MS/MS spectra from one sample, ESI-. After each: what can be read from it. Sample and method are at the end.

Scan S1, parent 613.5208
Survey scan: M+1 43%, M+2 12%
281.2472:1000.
Best ion formula, uncertain: C40H69O4-. This scan alone may not settle the call. Eluted at 173 s. Collision energy 35.
Peaks: 281.2472: C18H33O2-

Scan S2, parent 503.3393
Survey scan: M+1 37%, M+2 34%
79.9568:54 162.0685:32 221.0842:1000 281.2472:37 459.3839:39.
Ranked ion formulas (unconfirmed): C27H51O6S-, score 0.09. Eluted at 173 s. Collision energy 35.

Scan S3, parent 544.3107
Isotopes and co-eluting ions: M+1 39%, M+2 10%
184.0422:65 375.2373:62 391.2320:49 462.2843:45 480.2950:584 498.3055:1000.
Ranked ion formulas (unconfirmed): C31H46NO5S-, score 0.15. Neutral losses: CH2O2 to 498.3055, CH2O2 + H2O to 480.2950. Eluted at 174 s. Collision energy 35.

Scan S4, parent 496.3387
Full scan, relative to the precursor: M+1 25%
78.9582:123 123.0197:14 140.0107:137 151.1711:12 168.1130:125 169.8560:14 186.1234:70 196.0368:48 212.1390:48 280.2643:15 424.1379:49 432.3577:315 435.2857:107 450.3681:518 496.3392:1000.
C24H51NO7P-; most likely C24H52NO7P as [M-H]-. No structure assigned. Eluted at 174 s. Collision energy 35.

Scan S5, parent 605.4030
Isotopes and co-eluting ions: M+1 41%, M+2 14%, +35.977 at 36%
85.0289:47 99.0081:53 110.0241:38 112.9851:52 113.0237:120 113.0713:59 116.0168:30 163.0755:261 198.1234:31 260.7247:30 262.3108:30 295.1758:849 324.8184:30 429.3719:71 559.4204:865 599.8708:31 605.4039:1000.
C35H57O8-; most likely C35H58O8 as [M-H]-. No structure assigned. This scan alone may not settle the call. Eluted at 175 s. Collision energy 35.
Possible structures for C35H58O8 [M-H]- (probability): 0.16 Cc1c(C)c2c(c(C)c1OC1OC(C(=O)O)C(O)C(O)C1O)CCC(C)(CCCC(C)CCCC(C)CCCC(C)C)O2 (in silico); 0.84 none of these
Peaks: 605.4039: C35H57O8- (precursor); 429.3719: C29H49O2-; 295.1758: C13H27O7-; 163.0755: C10H11O2-; 113.0237: C5H5O3-; 99.0081: C4H3O3-; 85.0289: C4H5O2-

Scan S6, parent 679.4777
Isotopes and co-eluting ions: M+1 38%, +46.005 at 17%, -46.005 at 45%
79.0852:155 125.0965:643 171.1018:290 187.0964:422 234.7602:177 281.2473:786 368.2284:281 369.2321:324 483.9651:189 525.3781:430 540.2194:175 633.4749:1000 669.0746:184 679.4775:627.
The ion is C39H67O9-. Class: Glycerolipids. This scan alone may not settle the call. Eluted at 175 s. Collision energy 35.
Peaks: 679.4775: C39H67O9- (precursor); 633.4749: C38H65O7-; 525.3781: C30H53O7-; 281.2473: C18H33O2-; 187.0964: C9H15O4-; 171.1018: C9H15O3-; 125.0965: C8H13O-

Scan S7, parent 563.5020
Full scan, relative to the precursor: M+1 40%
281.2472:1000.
The ion is C36H67O4-. This scan alone may not settle the call. Eluted at 175 s. Collision energy 35.
Peaks: 281.2472: C18H33O2-

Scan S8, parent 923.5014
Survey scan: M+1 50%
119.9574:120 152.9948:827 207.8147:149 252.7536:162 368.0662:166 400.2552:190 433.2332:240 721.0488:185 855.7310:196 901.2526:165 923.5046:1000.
Best ion formula, uncertain: C45H81O15P2-. Eluted at 176 s. Collision energy 35.
Peaks: 923.5046: C45H81O15P2- (precursor); 152.9948: C3H6O5P-

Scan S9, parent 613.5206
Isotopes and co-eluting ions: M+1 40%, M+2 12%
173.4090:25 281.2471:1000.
Best ion formula, uncertain: C40H69O4-. This scan alone may not settle the call. Eluted at 176 s. Collision energy 35.
Peaks: 281.2471: C18H33O2-

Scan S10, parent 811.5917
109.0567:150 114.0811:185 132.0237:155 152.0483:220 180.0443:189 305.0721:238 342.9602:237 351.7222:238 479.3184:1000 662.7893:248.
Best ion formula, uncertain: C46H83O11-. This scan alone may not settle the call. Much of the strong signal is not assigned to this ion. Eluted at 177 s. Collision energy 35.

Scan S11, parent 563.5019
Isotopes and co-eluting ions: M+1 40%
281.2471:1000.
Best ion formula, uncertain: C36H67O4-. Eluted at 178 s. Collision energy 35.
Peaks: 281.2471: C18H33O2-

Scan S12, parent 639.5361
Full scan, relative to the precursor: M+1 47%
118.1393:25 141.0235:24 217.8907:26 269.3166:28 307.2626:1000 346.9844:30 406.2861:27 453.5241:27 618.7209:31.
Best ion formula, uncertain: C42H71O4-. Eluted at 179 s. Collision energy 35.
Peaks: 307.2626: C20H35O2-

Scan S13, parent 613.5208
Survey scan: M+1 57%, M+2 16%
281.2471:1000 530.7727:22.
Best ion formula, uncertain: C40H69O4-. Eluted at 180 s. Collision energy 35.
Peaks: 281.2471: C18H33O2-

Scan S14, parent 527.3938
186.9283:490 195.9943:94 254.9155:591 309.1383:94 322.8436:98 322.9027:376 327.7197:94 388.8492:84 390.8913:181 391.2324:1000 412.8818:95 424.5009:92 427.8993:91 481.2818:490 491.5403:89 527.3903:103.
The ion is C30H55O7-. This scan alone may not settle the call. Much of the strong signal is not assigned to this ion. The spectrum may be mixed. Eluted at 180 s. Collision energy 35.

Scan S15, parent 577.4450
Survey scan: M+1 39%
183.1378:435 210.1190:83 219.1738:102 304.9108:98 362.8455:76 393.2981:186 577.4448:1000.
Not annotated. Eluted at 181 s. Collision energy 35.

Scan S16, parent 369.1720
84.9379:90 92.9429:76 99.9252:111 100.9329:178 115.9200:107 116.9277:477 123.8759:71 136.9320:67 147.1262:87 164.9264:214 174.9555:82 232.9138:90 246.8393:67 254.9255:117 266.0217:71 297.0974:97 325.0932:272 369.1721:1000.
The ion is C22H25O5-. This scan alone may not settle the call. Much of the strong signal is not assigned to this ion. The spectrum may be mixed. Eluted at 181 s. Collision energy 35.

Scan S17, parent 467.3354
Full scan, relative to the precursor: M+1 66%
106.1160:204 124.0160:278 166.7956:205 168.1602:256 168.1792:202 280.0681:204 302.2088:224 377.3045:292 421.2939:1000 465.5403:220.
Best ion formula, uncertain: C23H49NO6P-. The selected precursor is its M+1 isotope peak. Eluted at 182 s. Collision energy 35.

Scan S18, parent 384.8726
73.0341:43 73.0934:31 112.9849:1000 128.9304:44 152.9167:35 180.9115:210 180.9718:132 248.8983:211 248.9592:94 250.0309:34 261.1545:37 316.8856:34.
Likely inorganic or metal-containing ion. The spectrum may be mixed. Eluted at 182 s. Collision energy 35.

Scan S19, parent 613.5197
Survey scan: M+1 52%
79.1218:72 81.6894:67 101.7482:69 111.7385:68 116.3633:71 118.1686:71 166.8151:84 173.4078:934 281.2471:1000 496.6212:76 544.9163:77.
The ion is C40H69O4-. Eluted at 183 s. Collision energy 35.
Peaks: 281.2471: C18H33O2-

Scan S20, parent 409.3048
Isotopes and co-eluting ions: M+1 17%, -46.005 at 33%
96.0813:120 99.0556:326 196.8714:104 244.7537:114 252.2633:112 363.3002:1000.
Ranked ion formulas (unconfirmed): C23H41N2O4-, score 0.56. Assuming C23H41N2O4-: main product ions: 363.3002 C22H39N2O2-, 99.0556 C4H7N2O-, 96.0813 C6H10N-. Neutral losses: CH2O2 to 363.3002. Eluted at 184 s. Collision energy 35.

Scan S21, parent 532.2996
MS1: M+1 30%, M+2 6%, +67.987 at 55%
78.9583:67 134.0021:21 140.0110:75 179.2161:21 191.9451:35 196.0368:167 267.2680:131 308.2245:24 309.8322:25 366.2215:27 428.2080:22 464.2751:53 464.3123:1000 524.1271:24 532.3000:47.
A weak lead: LPE O-18:1, C23H48NO6P, [M-H+HCOONa]-. Another ion of the same compound would help confirm this. Eluted at 186 s. Collision energy 35.
Peaks: 532.3000: C24H48NNaO8P- (precursor); 267.2680: C18H35O-; 78.9583: O3P-

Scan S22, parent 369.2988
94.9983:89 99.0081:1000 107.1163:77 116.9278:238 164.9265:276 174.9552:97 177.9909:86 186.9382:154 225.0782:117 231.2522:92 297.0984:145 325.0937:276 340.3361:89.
C22H41O4-; most likely C22H42O4 as [M-H]-. No structure assigned. The spectrum may be mixed. Eluted at 187 s. Collision energy 35.

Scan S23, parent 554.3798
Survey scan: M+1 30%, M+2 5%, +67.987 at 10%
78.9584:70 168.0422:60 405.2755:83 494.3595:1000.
A weak lead: LPC O-18:0, C26H56NO6P, [M+HCOO]-. Eluted at 188 s. Collision energy 35.
Peaks: 494.3595: C25H53NO6P-; 405.2755: C21H42O5P-; 168.0422: C4H11NO4P-; 78.9584: O3P-

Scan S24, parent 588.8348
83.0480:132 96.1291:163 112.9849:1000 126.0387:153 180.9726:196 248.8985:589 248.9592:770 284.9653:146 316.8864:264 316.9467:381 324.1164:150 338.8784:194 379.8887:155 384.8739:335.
Likely inorganic or metal-containing ion. The spectrum may be mixed. Eluted at 191 s. Collision energy 35.

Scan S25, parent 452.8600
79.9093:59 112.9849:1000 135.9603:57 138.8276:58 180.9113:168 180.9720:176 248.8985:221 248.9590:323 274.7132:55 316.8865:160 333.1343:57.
Likely inorganic or metal-containing ion. The spectrum may be mixed. Eluted at 192 s. Collision energy 35.

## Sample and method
Organism or sample type: Homo sapiens
Acquired on: Obitrap ID-X Tribrid
Study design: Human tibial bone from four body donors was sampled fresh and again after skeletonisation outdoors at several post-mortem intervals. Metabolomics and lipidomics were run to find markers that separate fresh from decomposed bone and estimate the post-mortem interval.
Run details: method: HILIC, negative ESI, metabolomics; material: tibial bone; time: 2-10 days (fresh, pre-placement); clinical group: deceased body donor; decomposition stage: Fresh
Title: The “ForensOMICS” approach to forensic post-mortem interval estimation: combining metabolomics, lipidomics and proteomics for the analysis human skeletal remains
